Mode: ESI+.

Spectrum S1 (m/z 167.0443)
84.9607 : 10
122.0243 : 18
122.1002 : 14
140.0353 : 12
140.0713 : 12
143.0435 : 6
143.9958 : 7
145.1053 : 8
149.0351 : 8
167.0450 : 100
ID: Tentative composition C7H7N2O3+. The call may need more than this one scan. Elutes at 1.9 min.

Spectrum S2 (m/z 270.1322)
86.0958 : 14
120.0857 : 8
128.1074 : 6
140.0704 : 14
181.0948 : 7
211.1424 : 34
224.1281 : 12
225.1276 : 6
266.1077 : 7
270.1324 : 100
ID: Tentative composition C13H20NO5+. This scan alone may not settle the call. Elutes at 2.0 min.

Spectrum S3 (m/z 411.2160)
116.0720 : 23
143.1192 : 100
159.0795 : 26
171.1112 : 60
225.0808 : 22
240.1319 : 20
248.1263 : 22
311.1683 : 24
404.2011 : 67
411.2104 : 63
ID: Unknown. Elutes at 2.1 min.

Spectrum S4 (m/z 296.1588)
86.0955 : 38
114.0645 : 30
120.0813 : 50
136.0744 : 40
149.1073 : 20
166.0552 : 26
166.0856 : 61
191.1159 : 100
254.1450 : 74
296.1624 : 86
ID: C14H22N3O4+; most likely C14H21N3O4 as [M+H]+. No structure assigned. This scan alone may not settle the call. (p = 0.72). Elutes at 2.2 min.
Assigned peaks: 86.0955 C5H12N+; 114.0645 C4H8N3O+; 120.0813 C8H10N+; 136.0744 C8H10NO+; 149.1073 C9H13N2+; 166.0856 C9H12NO2+; 191.1159 C11H15N2O+; 296.1624 precursor

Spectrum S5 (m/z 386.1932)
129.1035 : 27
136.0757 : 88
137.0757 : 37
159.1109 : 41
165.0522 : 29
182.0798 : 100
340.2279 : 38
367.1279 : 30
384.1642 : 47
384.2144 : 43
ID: Fragments with one fitting formula: 129.1035 C6H13N2O+. Elutes at 2.2 min.

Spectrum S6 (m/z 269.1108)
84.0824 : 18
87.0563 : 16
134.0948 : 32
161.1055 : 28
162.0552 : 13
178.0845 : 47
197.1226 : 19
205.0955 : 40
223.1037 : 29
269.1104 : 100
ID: Tentative composition C12H17N2O5+. The call may need more than this one scan. (p = 0.54). Elutes at 2.3 min.
Possible structures for C12H16N2O5 [M+H]+ (probability): 0.16 Ser-Tyr, NC(CO)C(=O)NC(Cc1ccc(O)cc1)C(=O)O; 0.84 none of these
Assigned peaks: 87.0563 C3H7N2O+; 134.0948 C9H12N+; 161.1055 C10H13N2+; 162.0552 C9H8NO2+; 178.0845 C10H12NO2+; 205.0955 C11H13N2O2+; 269.1104 precursor

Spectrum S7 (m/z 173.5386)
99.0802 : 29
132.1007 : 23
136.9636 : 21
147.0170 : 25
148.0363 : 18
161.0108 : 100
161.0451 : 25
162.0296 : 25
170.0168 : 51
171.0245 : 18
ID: No confident match or formula. Elutes at 2.3 min.

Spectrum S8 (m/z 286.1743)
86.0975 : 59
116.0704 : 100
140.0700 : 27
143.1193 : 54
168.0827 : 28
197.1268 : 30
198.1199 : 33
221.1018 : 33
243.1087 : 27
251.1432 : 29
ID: Ion formula C13H24N3O4+; adduct and structure open. This scan alone may not settle the call. Elutes at 2.3 min.

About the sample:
Species: Mus musculus
Acquired on: maXis
Run details: antibiotics: none; time: 2 months; material: feces; treatment: normal chow diet; extract: ethanol-water (9:1); strain: C57Bl/6; method: reverse phase C18, ESI positive, maXis Impact HD
Dataset: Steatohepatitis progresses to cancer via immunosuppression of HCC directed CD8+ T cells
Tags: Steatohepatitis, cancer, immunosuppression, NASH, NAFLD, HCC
